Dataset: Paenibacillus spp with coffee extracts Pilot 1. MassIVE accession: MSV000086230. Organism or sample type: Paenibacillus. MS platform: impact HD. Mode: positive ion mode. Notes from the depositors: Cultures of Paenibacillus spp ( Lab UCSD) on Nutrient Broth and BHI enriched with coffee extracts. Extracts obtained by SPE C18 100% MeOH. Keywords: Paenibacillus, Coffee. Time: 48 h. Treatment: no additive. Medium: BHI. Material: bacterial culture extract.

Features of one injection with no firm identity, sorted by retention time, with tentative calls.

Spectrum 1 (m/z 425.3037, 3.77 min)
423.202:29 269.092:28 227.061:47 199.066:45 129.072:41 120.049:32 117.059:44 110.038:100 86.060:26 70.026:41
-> Fragments with one fitting formula: 86.060 C4H8NO+.

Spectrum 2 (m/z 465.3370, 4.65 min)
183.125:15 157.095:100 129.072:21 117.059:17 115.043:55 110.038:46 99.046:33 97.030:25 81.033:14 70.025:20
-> No annotation.

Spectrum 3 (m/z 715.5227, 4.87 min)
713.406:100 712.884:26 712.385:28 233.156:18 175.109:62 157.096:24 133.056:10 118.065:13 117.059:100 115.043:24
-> No annotation.

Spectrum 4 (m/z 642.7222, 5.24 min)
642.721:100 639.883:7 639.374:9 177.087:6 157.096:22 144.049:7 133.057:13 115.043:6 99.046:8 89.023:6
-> Fragments with one fitting formula: 89.023 C3H5O3+.

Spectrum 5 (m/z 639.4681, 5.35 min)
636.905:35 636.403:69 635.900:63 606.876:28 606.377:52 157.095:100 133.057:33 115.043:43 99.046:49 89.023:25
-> Fragments with one fitting formula: 89.023 C3H5O3+.

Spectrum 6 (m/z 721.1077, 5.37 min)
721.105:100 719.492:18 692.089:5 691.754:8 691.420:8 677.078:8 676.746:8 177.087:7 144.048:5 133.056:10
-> Unassigned.

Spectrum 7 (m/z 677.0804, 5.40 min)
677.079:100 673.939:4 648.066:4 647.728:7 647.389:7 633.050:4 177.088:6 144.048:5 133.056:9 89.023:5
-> Fragments with one fitting formula: 89.023 C3H5O3+.

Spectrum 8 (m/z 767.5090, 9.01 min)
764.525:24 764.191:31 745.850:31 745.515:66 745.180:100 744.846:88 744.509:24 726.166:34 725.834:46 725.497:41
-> Mass differences fit C2H2O to 725.497.
